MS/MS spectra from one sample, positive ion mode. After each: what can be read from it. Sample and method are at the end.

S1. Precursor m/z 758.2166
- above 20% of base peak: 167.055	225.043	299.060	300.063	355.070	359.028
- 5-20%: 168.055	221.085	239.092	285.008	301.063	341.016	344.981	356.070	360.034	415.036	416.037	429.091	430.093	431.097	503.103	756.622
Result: Likely siloxane background ion. Estimated probability 0.95. Eluted at 696 s.

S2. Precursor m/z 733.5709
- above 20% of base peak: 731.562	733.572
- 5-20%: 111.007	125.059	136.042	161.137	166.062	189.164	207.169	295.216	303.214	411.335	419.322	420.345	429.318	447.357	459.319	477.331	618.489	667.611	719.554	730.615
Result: Small ions: 111.007 C5H3O3+. Eluted at 701 s.

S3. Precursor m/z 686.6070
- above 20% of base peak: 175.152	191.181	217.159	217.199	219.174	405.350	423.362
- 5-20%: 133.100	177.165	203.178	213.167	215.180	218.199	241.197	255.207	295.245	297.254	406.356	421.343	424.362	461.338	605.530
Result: Composition C44H80NO4+; not identified further. A better scan would help confirm this. Some main peaks are unassigned, so the spectrum may be mixed. Eluted at 702 s.

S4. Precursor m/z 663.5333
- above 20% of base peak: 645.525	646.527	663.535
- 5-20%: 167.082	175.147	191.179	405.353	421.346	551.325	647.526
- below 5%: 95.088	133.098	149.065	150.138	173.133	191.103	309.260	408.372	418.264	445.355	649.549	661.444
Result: Likely inorganic or metal-containing ion. Estimated probability 0.80. Eluted at 704 s.

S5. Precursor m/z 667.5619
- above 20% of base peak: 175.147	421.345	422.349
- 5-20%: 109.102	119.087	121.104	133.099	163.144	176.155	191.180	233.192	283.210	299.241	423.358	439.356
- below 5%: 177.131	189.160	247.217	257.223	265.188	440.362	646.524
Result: Best ion formula, uncertain: C44H75O4+. Estimated probability 0.80. Eluted at 706 s.

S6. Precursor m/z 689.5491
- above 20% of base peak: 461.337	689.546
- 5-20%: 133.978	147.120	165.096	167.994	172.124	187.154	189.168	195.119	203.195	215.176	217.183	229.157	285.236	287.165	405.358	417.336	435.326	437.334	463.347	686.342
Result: Best ion formula, uncertain: C44H74NaO4+. Another ion of the same compound would help confirm this. Eluted at 706 s.

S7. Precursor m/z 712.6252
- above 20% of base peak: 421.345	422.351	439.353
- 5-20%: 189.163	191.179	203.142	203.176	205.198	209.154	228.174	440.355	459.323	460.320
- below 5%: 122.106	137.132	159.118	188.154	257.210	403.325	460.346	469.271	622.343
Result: Best ion formula, uncertain: C46H82NO4+. A better scan would help confirm this. Some main peaks are unassigned, so the spectrum may be mixed. Eluted at 710 s.

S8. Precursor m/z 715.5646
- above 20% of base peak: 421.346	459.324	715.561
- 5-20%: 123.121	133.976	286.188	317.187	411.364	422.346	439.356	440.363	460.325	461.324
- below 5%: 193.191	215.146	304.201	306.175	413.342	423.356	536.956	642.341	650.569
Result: Best ion formula, uncertain: C46H76NaO4+. Another ion of the same compound would help confirm this. Estimated probability 0.55. Eluted at 711 s.

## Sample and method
Sample origin: Atta texana
Instrument: maXis
Material: fungus garden
Setting: fungus garden layer D
Method: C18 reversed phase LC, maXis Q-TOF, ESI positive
Extract: dichloromethane-methanol (2:1)
Study: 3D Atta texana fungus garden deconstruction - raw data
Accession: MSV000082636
